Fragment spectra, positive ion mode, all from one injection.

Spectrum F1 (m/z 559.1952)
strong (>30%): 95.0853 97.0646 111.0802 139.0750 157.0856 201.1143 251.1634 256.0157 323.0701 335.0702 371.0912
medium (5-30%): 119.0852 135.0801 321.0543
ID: Formula candidates: C32H31O9+ (score 0.61, explains 94%). Assuming C32H31O9+: main product ions: 371.0912 C23H15O5+, 157.0856 C8H13O3+, 139.0750 C8H11O2+, 135.0801 C9H11O+, 119.0852 C9H11+, 111.0802 C7H11O+, 97.0646 C6H9O+, 95.0853 C7H11+. Retention time: 296 s.

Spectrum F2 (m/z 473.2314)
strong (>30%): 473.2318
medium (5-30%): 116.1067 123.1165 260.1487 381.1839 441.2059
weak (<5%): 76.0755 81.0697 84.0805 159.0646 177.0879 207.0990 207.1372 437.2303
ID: Mass differences fit CH4O to 441.2059. By mass alone: 123.1165 C9H15+, 116.1067 C6H14NO+, 84.0805 C5H10N+, 81.0697 C6H9+, 76.0755 C3H10NO+. Retention time: 220 s.

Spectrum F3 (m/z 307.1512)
strong (>30%): 86.0598 97.0645 [C6H9O+] 139.0386 [C7H7O3+] 217.1217 [C14H17O2+ (CH7NaO3 lost)] 289.1402 [C15H22NaO4+ (H2O lost)] 307.1506 [C15H24NaO5+ precursor]
medium (5-30%): 83.0489 [C5H7O+] 193.0831 [C9H14NaO3+] 203.1060 [C13H15O2+] 245.1506 [C14H22NaO2+ (CH2O3 lost)] 247.0953 263.1269 265.1063 289.1778
ID: Best ion formula, uncertain: C15H24NaO5+. (p = 0.57). Retention time: 258 s.

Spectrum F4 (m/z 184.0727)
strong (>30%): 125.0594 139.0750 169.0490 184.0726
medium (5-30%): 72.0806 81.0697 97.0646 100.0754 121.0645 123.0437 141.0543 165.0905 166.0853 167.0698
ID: Formula candidates: C5H15NO4P+ (score 0.24, explains 70%). By mass alone: 141.0543 C7H9O3+, 125.0594 C7H9O2+, 123.0437 C7H7O2+, 121.0645 C8H9O+, 100.0754 C5H10NO+, 81.0697 C6H9+, 72.0806 C4H10N+. Retention time: 250 s.

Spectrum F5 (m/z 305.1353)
strong (>30%): 113.0594 [C6H9O2+] 305.1352 [C15H22NaO5+ precursor]
medium (5-30%): 114.0627 261.1455 [C14H22NaO3+ (CO2 lost)] 265.1060 287.1639
weak (<5%): 69.0334 [C4H5O+] 93.0696 95.0853 [C7H11+] 107.0853 139.0383 163.0729 181.0829 [C8H14NaO3+] 203.1060 [C13H15O2+]
ID: Ion C15H22NaO5+, likely [M+Na]+ of C15H22O5; structure open. (p = 0.86). Retention time: 264 s.

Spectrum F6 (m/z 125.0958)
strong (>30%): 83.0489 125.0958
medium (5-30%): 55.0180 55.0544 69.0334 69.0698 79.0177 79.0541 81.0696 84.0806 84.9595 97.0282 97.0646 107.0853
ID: Mass differences fit C2H4 to 97.0646, C3H6 to 83.0489, C2H6O to 79.0541, C4H8 to 69.0334. By mass alone: 107.0853 C8H11+, 97.0646 C6H9O+, 84.0806 C5H10N+, 83.0489 C5H7O+, 81.0696 C6H9+, 79.0541 C6H7+, 69.0698 C5H9+, 69.0334 C4H5O+, 55.0544 C4H7+, 55.0180 C3H3O+. Often a marker: 84.0806 (lysine or pipecolate immonium); isomers are possible. Retention time: 202 s.

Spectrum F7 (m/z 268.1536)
strong (>30%): 181.0854 [C10H13O3+ (C4H9NO lost)] 223.0959 [C12H15O4+ (C2H7N lost)]
medium (5-30%): 83.0489 [C5H7O+] 139.0387 [C7H7O3+] 150.0909 [C9H12NO+] 182.0890 204.1012 [C12H14NO2+ (C2H8O2 lost)] 205.1218 [C13H17O2+ (CH5NO2 lost)] 207.1000 209.1167 [C12H17O3+ (C2H5NO lost)] 222.1247 224.1008 233.1167 [C14H17O3+ (H2O + NH3 lost)] 251.1270 [C14H19O4+ (NH3 lost)]
ID: Ion C14H22NO4+, likely [M+NH4]+ of C14H18O4; structure open. (p = 0.72). Retention time: 215 s.

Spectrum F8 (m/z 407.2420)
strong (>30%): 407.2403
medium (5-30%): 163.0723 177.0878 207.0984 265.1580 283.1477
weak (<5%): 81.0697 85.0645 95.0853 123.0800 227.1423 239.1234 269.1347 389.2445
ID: Ion formula C23H35O6+; adduct and structure open. This scan alone may not settle the call. Retention time: 282 s.

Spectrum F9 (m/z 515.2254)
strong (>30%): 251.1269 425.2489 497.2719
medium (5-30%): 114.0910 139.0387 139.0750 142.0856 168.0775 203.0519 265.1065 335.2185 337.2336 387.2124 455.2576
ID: Ion formula C28H35O9+; adduct and structure open. This scan alone may not settle the call. Retention time: 260 s.

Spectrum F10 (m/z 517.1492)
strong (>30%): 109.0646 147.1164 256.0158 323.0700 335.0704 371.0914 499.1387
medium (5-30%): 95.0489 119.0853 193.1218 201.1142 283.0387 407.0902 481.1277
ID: Reads as metal adduct ion. (p = 0.52). Retention time: 255 s.

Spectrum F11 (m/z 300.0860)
strong (>30%): 147.0437 [C9H7O2+]
medium (5-30%): 75.0439 [C3H7O2+] 119.0488 [C8H7O+] 138.0546 [C7H8NO2+] 148.0470 163.0722 177.0879 207.0985 222.1118 268.1172
weak (<5%): 107.0853 162.0906 236.0908 245.1526
ID: [M+H]+ of C16H13NO5; a weak lead is Avenanthramide A, O=C(C=Cc1ccc(O)cc1)Nc1ccc(O)cc1C(=O)O or something close to it. (p = 0.69). Retention time: 233 s.
Ranked candidates for C16H13NO5 [M+H]+: Avenanthramide A, O=C(C=Cc1ccc(O)cc1)Nc1ccc(O)cc1C(=O)O (34%) | O=C(C=Cc1ccc(O)cc1)Nc1cc(O)ccc1C(=O)O (4%) | other (62%)

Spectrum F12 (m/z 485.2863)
strong (>30%): 485.2857 [C27H42NaO6+ precursor]
weak (<5%): 81.0697 [C6H9+] 95.0852 [C7H11+] 109.1010 [C8H13+] 407.2581 [C27H35O3+ (H7NaO3 lost)] 443.2763 [C25H40NaO5+ (C2H2O lost)] 467.2753 [C27H40NaO5+ (H2O lost)] 468.2779
ID: Best ion formula, uncertain: C27H42NaO6+. (p = 0.81). Retention time: 258 s.

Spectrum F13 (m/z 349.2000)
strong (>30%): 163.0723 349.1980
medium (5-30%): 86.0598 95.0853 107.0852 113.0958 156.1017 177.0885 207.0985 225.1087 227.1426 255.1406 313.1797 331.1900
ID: Ion C20H29O5+, likely [M+H]+ of C20H28O5; structure open. Retention time: 216 s.

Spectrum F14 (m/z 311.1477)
strong (>30%): 137.0594 [C8H9O2+] 150.0909 205.1218 [C13H17O2+] 233.1166 [C14H17O3+ (C2H6O3 lost)] 251.1271 [C14H19O4+ (C2H4O2 lost)]
medium (5-30%): 81.0697 [C6H9+] 97.0645 [C6H9O+] 127.0750 [C7H11O2+] 167.0699 [C9H11O3+] 177.0905 [C11H13O2+] 257.1163 [C16H17O3+ (3 H2O lost)] 275.1281 [C16H19O4+ (2 H2O lost)] 275.2007 311.1479 [C16H23O6+ precursor]
ID: Ion formula C16H23O6+; adduct and structure open. (p = 1.00). Retention time: 238 s.

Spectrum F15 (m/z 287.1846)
strong (>30%): 101.0595 [C5H9O2+] 109.1009 [C8H13+] 113.0593 [C6H9O2+] 133.1008 [C10H13+]
medium (5-30%): 67.0542 [C5H7+] 81.0697 [C6H9+] 93.0697 [C7H9+] 95.0853 [C7H11+] 105.0696 [C8H9+] 107.0853 [C8H11+] 123.1165 [C9H15+] 127.1114 [C8H15O+] 149.1320 [C11H17+] 151.1113 [C10H15O+]
ID: Best ion formula, uncertain: C15H27O5+. (p = 0.63). Retention time: 275 s.

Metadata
Organism: Alternaria
Acquired on: Q Exactive
Study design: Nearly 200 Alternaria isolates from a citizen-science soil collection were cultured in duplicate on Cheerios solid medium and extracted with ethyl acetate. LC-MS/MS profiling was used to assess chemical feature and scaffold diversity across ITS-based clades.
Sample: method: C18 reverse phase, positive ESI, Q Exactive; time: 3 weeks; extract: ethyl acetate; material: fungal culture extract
Title: Chemical and Genetic Fungal Diversity
Tags: LCMS, ALTERNARIA
Repository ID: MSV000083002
